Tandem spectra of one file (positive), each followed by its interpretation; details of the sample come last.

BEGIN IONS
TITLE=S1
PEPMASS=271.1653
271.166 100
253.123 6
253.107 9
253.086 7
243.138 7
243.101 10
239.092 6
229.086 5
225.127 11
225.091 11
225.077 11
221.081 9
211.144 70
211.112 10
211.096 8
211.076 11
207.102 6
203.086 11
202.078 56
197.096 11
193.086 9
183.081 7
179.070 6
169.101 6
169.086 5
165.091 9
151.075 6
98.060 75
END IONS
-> Precursor loses C2H4O2 to 211.144. Best ion formula, uncertain: C13H23N2O4+. This ion alone may not settle the call. Confidence 0.80. Retention time: 4.2 min.

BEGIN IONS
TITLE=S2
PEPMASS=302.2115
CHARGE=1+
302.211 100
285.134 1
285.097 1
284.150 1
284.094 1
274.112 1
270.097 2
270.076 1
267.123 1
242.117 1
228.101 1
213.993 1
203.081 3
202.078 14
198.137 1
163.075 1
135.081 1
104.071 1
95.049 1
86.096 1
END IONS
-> Fragments with one fitting formula: 135.081 C9H11O+, 104.071 C4H10NO2+, 86.096 C5H12N+. No confident formula. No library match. Retention time: 4.2 min.

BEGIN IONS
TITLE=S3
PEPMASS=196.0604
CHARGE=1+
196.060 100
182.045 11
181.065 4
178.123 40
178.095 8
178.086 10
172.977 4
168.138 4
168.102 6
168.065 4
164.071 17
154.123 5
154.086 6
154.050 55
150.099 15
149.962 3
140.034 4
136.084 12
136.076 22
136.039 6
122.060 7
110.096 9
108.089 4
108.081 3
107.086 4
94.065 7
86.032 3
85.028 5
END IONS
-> Precursor loses C2H2O to 154.050, C2H4O2 to 136.039, C2H2O3 to 122.060. Ion C9H10NO4+, likely [M+H]+ of C9H9NO4; structure open. Retention time: 4.3 min.

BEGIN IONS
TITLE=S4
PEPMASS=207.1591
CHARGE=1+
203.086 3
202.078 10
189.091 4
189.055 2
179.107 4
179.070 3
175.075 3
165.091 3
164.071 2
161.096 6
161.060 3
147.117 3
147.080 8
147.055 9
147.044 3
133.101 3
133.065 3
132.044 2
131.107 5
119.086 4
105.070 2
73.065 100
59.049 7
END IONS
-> Ion C10H23O4+, likely [M+H]+ of C10H22O4; structure open. Class: Organooxygen compounds. This scan alone may not settle the call. Confidence 0.87. Retention time: 4.3 min.
Structure candidates for C10H22O4 [M+H]+, most likely first: 0.18 COCC(C)OCC(C)OCC(C)O; 0.03 2-[2-(2-methoxypropoxy)propoxy]propan-1-ol, COC(C)COC(C)COC(C)CO; 0.79 none of these

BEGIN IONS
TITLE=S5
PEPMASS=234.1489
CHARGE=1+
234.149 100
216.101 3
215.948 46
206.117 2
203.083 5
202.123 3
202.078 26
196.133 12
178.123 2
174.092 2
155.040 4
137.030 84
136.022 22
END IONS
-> Best ion formula, uncertain: C14H20NO2+. This ion alone may not settle the call. Retention time: 4.3 min.

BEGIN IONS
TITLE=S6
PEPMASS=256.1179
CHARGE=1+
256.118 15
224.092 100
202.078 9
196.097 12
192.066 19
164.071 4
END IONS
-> Likely calcium adduct ion: CaC9H23NO3Na+. Confidence 0.58. Retention time: 4.3 min.

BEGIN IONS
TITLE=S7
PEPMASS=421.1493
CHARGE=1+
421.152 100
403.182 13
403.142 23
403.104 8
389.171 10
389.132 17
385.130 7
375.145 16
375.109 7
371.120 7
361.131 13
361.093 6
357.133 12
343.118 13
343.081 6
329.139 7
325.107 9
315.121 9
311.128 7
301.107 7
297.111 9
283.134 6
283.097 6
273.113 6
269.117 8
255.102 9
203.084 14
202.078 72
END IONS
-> Precursor loses CH2O2 + H2O to 357.133. No confident formula. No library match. Retention time: 4.3 min.

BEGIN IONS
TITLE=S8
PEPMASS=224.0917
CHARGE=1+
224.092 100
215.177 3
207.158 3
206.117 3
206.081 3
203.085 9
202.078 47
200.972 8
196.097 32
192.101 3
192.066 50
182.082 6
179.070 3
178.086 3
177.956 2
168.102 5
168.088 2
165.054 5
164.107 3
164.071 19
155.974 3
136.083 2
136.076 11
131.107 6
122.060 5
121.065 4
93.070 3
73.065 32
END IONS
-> Precursor loses CO to 196.097, CH4O to 192.066, C2H2O to 182.082, C2H4O2 to 164.071. Best ion formula, uncertain: C11H14NO4+. Confidence 0.84. Retention time: 4.3 min.

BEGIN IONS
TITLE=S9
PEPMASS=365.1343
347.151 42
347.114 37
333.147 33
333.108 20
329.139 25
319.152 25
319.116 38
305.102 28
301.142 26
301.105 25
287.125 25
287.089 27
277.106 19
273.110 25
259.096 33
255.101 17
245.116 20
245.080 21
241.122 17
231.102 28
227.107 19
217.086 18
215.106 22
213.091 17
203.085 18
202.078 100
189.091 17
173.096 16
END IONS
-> Precursor loses CH4O to 333.108. Best ion formula, uncertain: C17H21N2O7+. This spectrum alone may not be enough to confirm it. Confidence 0.60. Retention time: 4.4 min.

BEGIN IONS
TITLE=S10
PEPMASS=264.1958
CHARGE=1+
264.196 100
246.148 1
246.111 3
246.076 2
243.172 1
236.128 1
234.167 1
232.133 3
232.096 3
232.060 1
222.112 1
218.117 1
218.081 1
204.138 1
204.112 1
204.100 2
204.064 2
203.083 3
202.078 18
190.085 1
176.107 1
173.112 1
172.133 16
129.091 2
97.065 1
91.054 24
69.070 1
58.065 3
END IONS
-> Ion C16H26NO2+, likely [M]+ of C16H26NO2; structure open. Confidence 0.73. Retention time: 4.4 min.
Structure candidates for C16H26NO2 [M]+, most likely first: 0.07 COC(=O)CCCCC[N+](C)(C)Cc1ccccc1 (in silico); 0.04 C[N+](C)(CCCCCCC(=O)O)Cc1ccccc1 (in silico); 0.89 none of these

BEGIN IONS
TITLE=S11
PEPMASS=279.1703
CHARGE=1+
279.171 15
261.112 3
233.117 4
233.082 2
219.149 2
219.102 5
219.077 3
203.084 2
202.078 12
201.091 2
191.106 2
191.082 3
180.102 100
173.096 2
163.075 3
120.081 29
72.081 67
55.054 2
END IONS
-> Tentatively COC(=O)C(Cc1ccccc1)NC(=O)C(N)C(C)C or a related isomer (C15H22N2O3, [M+H]+). Confidence 0.56. Retention time: 4.4 min.
Structure candidates for C15H22N2O3 [M+H]+, most likely first: 0.56 COC(=O)C(Cc1ccccc1)NC(=O)C(N)C(C)C; 0.08 methyl 2-(2-aminopentanoylamino)-3-phenylpropanoate, CCCC(N)C(=O)NC(Cc1ccccc1)C(=O)OC; 0.36 none of these

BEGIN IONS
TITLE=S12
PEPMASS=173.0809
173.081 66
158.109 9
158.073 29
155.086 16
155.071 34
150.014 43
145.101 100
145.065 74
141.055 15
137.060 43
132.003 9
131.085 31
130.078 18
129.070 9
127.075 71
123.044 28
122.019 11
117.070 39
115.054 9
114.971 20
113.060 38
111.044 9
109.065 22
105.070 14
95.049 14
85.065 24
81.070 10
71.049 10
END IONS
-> Precursor loses H2O to 155.071, 2 H2O to 137.060, CH2O2 to 127.075, C2H4O2 to 113.060. The ion is C8H13O4+. Retention time: 4.4 min.

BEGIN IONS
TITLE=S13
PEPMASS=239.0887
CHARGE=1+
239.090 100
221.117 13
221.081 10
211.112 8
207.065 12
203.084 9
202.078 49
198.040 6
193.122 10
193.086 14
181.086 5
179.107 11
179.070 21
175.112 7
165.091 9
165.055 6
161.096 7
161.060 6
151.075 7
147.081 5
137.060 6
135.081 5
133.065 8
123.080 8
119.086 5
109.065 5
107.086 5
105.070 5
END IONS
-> Best ion formula, uncertain: C10H16NaO5+. This spectrum alone may not be enough to confirm it. Retention time: 4.4 min.

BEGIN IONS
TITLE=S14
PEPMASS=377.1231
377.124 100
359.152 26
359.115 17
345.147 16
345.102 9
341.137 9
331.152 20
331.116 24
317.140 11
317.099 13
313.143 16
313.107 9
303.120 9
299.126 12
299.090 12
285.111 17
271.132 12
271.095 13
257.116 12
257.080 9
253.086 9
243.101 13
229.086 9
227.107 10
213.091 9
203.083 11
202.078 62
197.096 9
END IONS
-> Precursor loses CH2O2 + H2O to 313.107. Best ion formula, uncertain: C19H21O8+. Confidence 0.84. Retention time: 4.4 min.

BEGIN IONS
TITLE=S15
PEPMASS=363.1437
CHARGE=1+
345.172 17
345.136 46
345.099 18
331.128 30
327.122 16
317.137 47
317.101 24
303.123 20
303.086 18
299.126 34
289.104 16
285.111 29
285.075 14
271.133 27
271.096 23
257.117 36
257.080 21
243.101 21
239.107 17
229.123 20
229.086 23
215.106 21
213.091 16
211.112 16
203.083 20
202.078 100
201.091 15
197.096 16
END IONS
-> Precursor loses 2 H2O to 327.122, CH2O2 to 317.137, C2H6O to 317.101, C2H4O2 to 303.123. No confident formula. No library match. Retention time: 4.4 min.

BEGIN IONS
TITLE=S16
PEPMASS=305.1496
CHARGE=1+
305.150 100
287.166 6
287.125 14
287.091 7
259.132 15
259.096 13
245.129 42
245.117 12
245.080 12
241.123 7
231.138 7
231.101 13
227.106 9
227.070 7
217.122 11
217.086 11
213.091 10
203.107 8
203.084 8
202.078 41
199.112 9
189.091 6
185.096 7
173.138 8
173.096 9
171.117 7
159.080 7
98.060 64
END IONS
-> Precursor loses C2H4O2 to 245.129. Best ion formula, uncertain: C16H21N2O4+. Confidence 0.75. Retention time: 4.4 min.

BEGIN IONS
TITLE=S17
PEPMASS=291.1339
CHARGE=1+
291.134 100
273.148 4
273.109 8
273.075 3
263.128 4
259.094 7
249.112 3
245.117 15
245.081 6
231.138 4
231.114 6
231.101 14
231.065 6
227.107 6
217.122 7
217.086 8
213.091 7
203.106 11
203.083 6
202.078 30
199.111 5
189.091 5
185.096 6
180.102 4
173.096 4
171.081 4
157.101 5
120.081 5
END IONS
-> Best ion formula, uncertain: C15H19N2O4+. This spectrum alone may not be enough to confirm it. Confidence 0.75. Retention time: 4.4 min.

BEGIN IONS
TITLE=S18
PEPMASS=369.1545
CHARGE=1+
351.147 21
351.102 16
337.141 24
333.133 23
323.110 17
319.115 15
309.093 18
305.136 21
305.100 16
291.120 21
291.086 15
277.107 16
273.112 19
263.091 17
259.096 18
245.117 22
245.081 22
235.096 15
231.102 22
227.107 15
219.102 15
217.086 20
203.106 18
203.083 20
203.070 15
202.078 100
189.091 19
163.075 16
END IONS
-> Precursor loses 2 H2O to 333.133, C6H12O6 to 189.091. Ion C18H25O8+, likely [M+H]+ of C18H24O8; structure open. Confidence 0.82. Retention time: 4.5 min.

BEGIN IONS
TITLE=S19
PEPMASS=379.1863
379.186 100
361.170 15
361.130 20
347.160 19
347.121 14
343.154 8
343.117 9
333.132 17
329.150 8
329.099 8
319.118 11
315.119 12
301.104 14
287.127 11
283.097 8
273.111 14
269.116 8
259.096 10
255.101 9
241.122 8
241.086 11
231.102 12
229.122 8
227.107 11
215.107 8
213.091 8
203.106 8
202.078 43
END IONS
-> Precursor loses CH4O to 347.160. No confident formula. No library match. Retention time: 4.5 min.

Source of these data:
Listed for the study as a whole: Synechococcus, environmental samples
Acquired on: Orbitrap Exploris 480
Study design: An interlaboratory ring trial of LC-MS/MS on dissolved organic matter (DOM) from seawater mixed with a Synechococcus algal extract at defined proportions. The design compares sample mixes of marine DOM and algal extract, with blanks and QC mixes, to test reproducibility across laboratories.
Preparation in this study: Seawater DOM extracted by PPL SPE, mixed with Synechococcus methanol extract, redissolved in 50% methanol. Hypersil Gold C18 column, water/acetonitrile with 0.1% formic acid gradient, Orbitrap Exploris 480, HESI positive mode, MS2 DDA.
This injection: material: DOM extract with medium algal extract (15 ug); method: Pos mode, MS2, Orbitrap Exploris 480, C18
Study: DOM Interlab Ring Trial LCMS - Lab 26
Accession: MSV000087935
